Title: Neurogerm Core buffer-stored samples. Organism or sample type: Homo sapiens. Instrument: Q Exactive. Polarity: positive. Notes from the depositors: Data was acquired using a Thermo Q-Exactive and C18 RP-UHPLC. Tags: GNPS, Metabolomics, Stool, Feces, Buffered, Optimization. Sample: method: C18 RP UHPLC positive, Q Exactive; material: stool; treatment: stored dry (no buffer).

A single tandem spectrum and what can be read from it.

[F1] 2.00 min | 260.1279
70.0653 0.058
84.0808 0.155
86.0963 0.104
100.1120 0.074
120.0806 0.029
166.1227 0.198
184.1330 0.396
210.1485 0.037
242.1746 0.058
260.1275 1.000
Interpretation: Assigned ions: 120.0806 C8H10N+, 86.0963 C5H12N+, 84.0808 C5H10N+, 70.0653 C4H8N+. Tentative composition C15H18NO3+.
